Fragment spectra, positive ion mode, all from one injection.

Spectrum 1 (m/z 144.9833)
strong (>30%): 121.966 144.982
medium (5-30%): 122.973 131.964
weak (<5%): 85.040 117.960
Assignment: Likely inorganic or metal-containing ion. A better scan would help confirm this. RT 11.3 min.

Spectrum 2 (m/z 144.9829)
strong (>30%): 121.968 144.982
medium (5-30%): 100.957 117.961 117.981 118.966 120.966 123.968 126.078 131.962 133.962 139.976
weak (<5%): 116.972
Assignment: Likely inorganic or metal-containing ion. RT 11.3 min.

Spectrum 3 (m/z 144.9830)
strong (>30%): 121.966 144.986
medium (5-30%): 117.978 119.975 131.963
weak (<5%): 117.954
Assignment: Likely inorganic or metal-containing ion. A better scan would help confirm this. RT 11.3 min.

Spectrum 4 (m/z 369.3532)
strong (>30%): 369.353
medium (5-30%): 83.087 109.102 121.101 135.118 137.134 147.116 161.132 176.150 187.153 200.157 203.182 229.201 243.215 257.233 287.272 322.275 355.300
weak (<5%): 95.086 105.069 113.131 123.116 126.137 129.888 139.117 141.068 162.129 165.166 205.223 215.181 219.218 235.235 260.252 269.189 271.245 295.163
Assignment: Best ion formula, uncertain: C27H45+. RT 11.3 min.
Fragment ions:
  83.087: C6H11+
  95.086: C7H11+
  105.069: C8H9+
  109.102: C8H13+
  121.101: C9H13+
  123.116: C9H15+
  135.118: C10H15+
  137.134: C10H17+
  147.116: C11H15+
  161.132: C12H17+
  165.166: C12H21+
  203.182: C15H23+
  215.181: C16H23+
  243.215: C18H27+
  271.245: C20H31+ (C7H14 lost)
  287.272: C21H35+ (C6H10 lost)
  369.353: C27H45+ (precursor)

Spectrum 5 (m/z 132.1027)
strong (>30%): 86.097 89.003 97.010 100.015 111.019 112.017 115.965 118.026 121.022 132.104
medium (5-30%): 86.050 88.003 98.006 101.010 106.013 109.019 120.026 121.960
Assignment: [M+H]+ of C6H13NO2; a weak lead is Leucine, CC(C)CC(N)C(=O)O or something close to it. Some main peaks are unassigned, so the spectrum may be mixed. RT 11.3 min.

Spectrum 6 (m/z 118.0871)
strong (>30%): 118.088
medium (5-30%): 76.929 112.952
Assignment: Best ion formula, uncertain: C5H12NO2+. RT 11.3 min.

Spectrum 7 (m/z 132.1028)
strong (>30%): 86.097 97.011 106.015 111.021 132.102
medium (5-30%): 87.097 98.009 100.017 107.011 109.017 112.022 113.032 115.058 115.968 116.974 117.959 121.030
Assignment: C6H14NO2+; most likely C6H13NO2 as [M+H]+. No structure assigned. Some main peaks are unassigned, so the spectrum may be mixed. RT 11.3 min.

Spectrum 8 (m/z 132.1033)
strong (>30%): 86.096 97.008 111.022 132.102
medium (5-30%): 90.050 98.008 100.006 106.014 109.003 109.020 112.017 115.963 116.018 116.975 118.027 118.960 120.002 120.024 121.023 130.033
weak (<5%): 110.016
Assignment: [M+H]+ of C6H13NO2; a weak lead is Leucine, CC(C)CC(N)C(=O)O or something close to it. Some main peaks are unassigned, so the spectrum may be mixed. RT 11.4 min.

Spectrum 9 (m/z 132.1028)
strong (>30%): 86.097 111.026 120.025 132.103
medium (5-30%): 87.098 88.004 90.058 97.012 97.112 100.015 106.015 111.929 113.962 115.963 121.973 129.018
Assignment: [M+H]+ of C6H13NO2; a weak lead is Leucine, CC(C)CC(N)C(=O)O or something close to it. RT 11.5 min.

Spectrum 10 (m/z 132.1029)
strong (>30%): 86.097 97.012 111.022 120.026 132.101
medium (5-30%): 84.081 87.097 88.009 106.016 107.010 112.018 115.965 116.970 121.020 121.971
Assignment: [M+H]+ of C6H13NO2; a weak lead is Leucine, CC(C)CC(N)C(=O)O or something close to it. RT 11.6 min.

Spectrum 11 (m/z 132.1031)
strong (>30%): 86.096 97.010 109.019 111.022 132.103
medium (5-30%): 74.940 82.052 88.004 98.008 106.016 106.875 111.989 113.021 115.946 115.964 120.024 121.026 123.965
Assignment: [M+H]+ of C6H13NO2; a weak lead is Leucine, CC(C)CC(N)C(=O)O or something close to it. Some main peaks are unassigned, so the spectrum may be mixed. RT 11.6 min.

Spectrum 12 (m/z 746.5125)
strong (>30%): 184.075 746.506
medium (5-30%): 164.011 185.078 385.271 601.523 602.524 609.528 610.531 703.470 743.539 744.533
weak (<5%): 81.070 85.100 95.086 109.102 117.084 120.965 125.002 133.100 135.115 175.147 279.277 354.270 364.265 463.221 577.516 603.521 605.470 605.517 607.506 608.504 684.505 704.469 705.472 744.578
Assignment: Best ion formula, uncertain: C41H74NNaO7P+. A better scan would help confirm this. RT 11.6 min.
Fragment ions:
  609.528: C39H70NaO3+
  703.470: C39H69NaO7P+ (C2H5N lost)
  704.469: C38H68NNaO7P+ (C3H6 lost)
  746.506: C41H74NNaO7P+ (precursor)

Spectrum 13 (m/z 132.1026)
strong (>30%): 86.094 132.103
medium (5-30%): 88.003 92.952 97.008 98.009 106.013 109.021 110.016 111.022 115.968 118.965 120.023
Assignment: The ion is C6H14NO2+. RT 11.7 min.

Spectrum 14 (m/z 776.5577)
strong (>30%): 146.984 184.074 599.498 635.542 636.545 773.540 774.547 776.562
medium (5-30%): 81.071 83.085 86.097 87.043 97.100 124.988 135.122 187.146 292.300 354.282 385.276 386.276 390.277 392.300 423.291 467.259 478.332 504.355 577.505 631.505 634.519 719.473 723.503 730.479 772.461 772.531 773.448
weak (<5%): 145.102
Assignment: Best ion formula, uncertain: C45H79NO7P+. RT 11.7 min.
Fragment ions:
  81.071: C6H9+
  83.085: C6H11+
  86.097: C5H12N+
  87.043: C4H7O2+
  97.100: C7H13+
  145.102: C11H13+
  146.984: C4H4O4P+
  184.074: C5H15NO4P+
  292.300: C20H38N+
  467.259: C25H40O6P+
  478.332: C24H49NO6P+
  776.562: C45H79NO7P+ (precursor)

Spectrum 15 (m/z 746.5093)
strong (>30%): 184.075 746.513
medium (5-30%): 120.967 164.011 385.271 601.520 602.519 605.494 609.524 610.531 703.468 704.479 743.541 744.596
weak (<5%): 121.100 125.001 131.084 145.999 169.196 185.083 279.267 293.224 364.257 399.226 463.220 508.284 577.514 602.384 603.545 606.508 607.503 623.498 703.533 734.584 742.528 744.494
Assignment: Best ion formula, uncertain: C41H74NNaO7P+. Class: Glycerophospholipids. A better scan would help confirm this. RT 11.7 min.
Fragment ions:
  169.196: C12H25+
  185.083: C9H13O4+
  463.220: C23H37NaO6P+
  605.494: C39H66NaO3+
  703.468: C39H69NaO7P+ (C2H5N lost)
  746.513: C41H74NNaO7P+ (precursor)

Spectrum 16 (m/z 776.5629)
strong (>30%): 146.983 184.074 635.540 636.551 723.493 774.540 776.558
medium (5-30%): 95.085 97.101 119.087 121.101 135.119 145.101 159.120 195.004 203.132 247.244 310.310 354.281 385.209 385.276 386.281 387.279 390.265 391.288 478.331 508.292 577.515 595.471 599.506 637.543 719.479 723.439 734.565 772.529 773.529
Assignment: Best ion formula, uncertain: C45H79NO7P+. Class: Glycerophospholipids. RT 11.7 min.
Fragment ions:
  95.085: C7H11+
  97.101: C7H13+
  119.087: C9H11+
  121.101: C9H13+
  135.119: C10H15+
  145.101: C11H13+
  184.074: C5H15NO4P+
  247.244: C18H31+
  310.310: C20H40NO+
  390.265: C23H36NO4+
  391.288: C24H39O4+
  478.331: C24H49NO6P+
  636.551: C39H75NO3P+
  776.558: C45H79NO7P+ (precursor)

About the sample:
Species: Mus musculus
Instrument: maXis
Material: fetal brain
Treatment: poly I:C, no Streptococcus
Title: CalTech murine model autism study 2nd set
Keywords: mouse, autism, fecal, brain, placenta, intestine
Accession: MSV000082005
